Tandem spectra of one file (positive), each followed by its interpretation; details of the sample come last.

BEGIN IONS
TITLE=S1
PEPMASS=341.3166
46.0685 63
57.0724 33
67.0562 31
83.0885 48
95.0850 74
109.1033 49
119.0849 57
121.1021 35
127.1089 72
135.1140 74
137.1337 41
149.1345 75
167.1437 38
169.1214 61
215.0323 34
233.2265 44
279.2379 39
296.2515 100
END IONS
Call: Ion formula probably C20H41N2O2+. This scan alone may not settle the call. Eluted at 437 s.

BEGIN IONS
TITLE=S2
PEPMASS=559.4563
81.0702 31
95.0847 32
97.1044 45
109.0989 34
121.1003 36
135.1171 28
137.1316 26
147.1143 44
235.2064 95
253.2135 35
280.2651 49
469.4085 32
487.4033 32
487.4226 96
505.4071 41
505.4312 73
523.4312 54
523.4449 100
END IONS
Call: Ion formula probably C32H63O7+. This scan alone may not settle the call. Eluted at 437 s.

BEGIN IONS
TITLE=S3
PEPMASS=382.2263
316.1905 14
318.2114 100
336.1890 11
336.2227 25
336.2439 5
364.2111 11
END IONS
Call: Neutral losses: CH2O2 to 336.2227, CH2O2 + H2O to 318.2114. Ion formula probably C17H36NO6S+. Confidence 0.68. Eluted at 438 s.

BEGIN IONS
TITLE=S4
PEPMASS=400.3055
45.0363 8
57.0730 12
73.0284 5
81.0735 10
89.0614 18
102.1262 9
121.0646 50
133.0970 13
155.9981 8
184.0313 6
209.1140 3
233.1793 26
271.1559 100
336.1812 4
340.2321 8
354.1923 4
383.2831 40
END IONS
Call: [M+NH4]+ of C22H38O5; best candidate, uncertain: Triton X-45(n=4), CC(C)(C)CC(C)(C)c1ccc(OCCOCCOCCOCCO)cc1. This scan alone may not settle the call. Confidence 0.52. Eluted at 438 s.
Ranked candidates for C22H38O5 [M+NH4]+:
Triton X-45(n=4), CC(C)(C)CC(C)(C)c1ccc(OCCOCCOCCOCCO)cc1 0.52
not listed 0.48

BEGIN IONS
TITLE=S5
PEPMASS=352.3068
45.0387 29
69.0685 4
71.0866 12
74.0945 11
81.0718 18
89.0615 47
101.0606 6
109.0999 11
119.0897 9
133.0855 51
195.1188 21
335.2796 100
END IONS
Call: Neutral losses: NH3 to 335.2796. Likely formula C18H38O5 ([M+NH4]+, ion C18H42NO5+). This scan alone may not settle the call. Confidence 0.83. Eluted at 439 s.
Ranked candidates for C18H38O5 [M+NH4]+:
2-[2-[2-(2-decoxyethoxy)ethoxy]ethoxy]ethanol, CCCCCCCCCCOCCOCCOCCOCCO 0.29
2-[2-[2-[2-(3-methylnonoxy)ethoxy]ethoxy]ethoxy]ethanol, CCCCCCC(C)CCOCCOCCOCCOCCO 0.04
2-[2-[2-[2-(8-methylnonoxy)ethoxy]ethoxy]ethoxy]ethanol, CC(C)CCCCCCCOCCOCCOCCOCCO 0.03
not listed 0.64

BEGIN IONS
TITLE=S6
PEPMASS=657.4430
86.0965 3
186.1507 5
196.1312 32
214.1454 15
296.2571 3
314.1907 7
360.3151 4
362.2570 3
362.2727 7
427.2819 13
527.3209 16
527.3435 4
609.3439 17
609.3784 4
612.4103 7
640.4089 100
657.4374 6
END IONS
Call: [M+NH4]+ of C33H57N3O9; best candidate, uncertain: Enniatin B, CC(C)C1OC(=O)C(C(C)C)N(C)C(=O)C(C(C)C)OC(=O)C(C(C)C)N(C)C(=O)C(C(C)C)OC(=O)C(C(C)C)N(C)C1=O. Eluted at 439 s.

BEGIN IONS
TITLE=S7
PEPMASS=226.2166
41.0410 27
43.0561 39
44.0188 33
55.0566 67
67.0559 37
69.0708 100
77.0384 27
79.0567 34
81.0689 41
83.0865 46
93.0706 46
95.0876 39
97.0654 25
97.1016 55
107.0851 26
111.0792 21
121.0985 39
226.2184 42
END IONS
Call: Composition C14H28NO+; not identified further. This scan alone may not settle the call. Eluted at 440 s.

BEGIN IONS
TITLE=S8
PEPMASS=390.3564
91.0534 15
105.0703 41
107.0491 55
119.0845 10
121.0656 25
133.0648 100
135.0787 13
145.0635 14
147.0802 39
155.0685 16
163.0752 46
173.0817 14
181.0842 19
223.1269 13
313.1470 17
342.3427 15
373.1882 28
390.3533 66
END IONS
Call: Small ions: 121.0656 C8H9O+, 105.0703 C8H9+. Tentative formulas, best first: C22H48NO4+, score 0.50. Eluted at 440 s.

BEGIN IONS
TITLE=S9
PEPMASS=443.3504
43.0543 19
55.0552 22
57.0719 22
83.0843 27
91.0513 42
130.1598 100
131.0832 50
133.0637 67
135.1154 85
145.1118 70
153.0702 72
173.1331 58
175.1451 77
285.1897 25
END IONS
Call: Ion formula probably C29H47O3+. Possibly formed in the source. Eluted at 440 s.

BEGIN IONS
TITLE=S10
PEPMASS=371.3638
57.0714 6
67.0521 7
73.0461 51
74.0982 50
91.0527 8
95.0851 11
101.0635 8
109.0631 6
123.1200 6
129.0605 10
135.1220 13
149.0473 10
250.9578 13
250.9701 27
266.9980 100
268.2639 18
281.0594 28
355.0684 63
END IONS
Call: Likely siloxane background ion. Confidence 0.95. Eluted at 441 s.

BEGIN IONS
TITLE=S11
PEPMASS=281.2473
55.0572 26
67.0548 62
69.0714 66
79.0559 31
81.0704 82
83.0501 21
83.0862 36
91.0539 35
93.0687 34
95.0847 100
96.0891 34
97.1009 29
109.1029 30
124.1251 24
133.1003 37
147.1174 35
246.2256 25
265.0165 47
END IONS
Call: Composition C18H33O2+; not identified further. Eluted at 442 s.

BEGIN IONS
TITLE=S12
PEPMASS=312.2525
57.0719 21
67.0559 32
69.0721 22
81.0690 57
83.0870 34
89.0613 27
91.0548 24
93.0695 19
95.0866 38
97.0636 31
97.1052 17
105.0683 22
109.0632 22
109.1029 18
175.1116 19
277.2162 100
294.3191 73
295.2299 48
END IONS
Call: Neutral losses: H2O + NH3 to 277.2162. Composition C18H34NO3+; not identified further. This scan alone may not settle the call. Eluted at 442 s.

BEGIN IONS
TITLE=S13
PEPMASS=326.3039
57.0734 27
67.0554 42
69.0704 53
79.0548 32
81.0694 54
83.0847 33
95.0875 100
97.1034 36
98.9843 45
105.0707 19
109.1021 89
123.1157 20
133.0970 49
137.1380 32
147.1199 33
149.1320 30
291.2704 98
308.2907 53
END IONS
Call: Composition C20H40NO2+; not identified further. Eluted at 442 s.

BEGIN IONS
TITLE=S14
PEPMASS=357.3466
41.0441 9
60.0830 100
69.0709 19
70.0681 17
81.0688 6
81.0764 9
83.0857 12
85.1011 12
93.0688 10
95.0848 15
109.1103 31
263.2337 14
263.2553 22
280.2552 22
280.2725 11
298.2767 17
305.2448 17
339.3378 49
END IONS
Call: Neutral losses: H2O to 339.3378. Small ions: 85.1011 C6H13+, 83.0857 C6H11+, 69.0709 C5H9+. Eluted at 442 s.

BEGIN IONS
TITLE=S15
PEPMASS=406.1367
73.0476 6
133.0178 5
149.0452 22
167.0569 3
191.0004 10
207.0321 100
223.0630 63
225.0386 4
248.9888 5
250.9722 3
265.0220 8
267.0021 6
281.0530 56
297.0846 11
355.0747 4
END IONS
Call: Likely siloxane background ion. Confidence 0.95. Eluted at 443 s.

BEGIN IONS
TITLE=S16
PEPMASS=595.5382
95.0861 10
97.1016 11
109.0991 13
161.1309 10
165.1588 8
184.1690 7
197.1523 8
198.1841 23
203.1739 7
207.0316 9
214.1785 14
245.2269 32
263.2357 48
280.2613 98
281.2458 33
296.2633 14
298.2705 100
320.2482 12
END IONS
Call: The ion at 298.2705 would be the monomer if this is a proton-bound dimer. Small ions: 97.1016 C7H13+, 95.0861 C7H11+. Eluted at 443 s.

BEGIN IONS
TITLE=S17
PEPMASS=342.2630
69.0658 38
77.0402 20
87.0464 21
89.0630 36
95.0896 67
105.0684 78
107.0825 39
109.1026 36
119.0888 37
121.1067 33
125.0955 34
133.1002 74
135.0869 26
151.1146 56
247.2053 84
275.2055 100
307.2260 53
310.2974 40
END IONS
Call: Neutral losses: H2O + NH3 to 307.2260. Ion formula probably C19H36NO4+. Eluted at 443 s.

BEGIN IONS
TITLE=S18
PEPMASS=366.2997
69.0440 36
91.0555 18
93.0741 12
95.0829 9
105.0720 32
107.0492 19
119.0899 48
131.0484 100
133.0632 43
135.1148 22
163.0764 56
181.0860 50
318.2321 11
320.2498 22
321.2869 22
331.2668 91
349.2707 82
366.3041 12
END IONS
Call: Ion formula probably C22H40NO3+. This scan alone may not settle the call. Eluted at 443 s.

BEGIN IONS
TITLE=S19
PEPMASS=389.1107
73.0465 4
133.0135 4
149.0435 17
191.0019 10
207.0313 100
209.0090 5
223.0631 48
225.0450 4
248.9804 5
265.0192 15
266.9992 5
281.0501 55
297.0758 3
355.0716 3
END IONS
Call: Likely siloxane background ion. Confidence 0.95. Eluted at 443 s.

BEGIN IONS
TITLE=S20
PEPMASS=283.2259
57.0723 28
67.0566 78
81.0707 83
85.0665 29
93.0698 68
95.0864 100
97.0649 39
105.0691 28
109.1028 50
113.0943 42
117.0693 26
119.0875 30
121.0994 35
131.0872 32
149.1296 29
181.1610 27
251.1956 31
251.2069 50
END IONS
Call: Composition C17H31O3+; not identified further. Much of the strong signal is not assigned to this ion. Eluted at 444 s.

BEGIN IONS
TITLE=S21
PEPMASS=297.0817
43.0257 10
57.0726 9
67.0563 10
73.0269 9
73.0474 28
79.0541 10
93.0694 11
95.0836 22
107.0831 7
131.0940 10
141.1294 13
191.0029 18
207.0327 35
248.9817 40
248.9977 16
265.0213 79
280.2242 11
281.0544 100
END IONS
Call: Small ions: 93.0694 C7H9+, 79.0541 C6H7+. Eluted at 444 s.

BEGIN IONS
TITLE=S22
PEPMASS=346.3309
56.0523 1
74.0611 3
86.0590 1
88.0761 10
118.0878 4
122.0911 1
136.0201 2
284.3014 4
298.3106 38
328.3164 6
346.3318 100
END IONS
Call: Composition C20H44NO3+; not identified further. This scan alone may not settle the call. Confidence 0.96. Eluted at 444 s.

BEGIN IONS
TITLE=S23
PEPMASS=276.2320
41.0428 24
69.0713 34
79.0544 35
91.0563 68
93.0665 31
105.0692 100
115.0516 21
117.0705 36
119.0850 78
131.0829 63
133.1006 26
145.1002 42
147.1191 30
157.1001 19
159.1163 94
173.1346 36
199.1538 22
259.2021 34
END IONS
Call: Composition C18H30NO+; not identified further. This scan alone may not settle the call. Eluted at 445 s.

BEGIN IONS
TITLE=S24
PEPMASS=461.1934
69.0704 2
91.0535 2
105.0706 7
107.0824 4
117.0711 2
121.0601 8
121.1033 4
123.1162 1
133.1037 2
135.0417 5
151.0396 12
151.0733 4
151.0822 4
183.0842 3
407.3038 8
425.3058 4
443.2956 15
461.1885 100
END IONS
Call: Small ions: 117.0711 C9H9+, 105.0706 C8H9+, 69.0704 C5H9+. Eluted at 445 s.

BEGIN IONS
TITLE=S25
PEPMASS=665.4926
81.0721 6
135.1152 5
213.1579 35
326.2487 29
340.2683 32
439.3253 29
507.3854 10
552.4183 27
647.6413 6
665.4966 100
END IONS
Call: [M+H]+ of C35H64N6O6; a weak lead is CCC(C)C1NC(=O)C(CC(C)C)NC(=O)C(CC(C)C)NC(=O)C(C(C)C)NC(=O)C(C(C)CC)NC(=O)C(CC(C)C)NC1=O or something close to it. Confidence 0.57. Eluted at 448 s.
Ranked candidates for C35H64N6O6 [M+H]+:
CCC(C)C1NC(=O)C(CC(C)C)NC(=O)C(CC(C)C)NC(=O)C(C(C)C)NC(=O)C(C(C)CC)NC(=O)C(CC(C)C)NC1=O 0.49
not listed 0.51

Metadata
Source given for the study: unidentified soil organisms
Acquired on: TripleTOF 5600
Material: soil
Method: positive mode, TripleTOF 5600
Project: Nitrogen deposition soil samples
Accession: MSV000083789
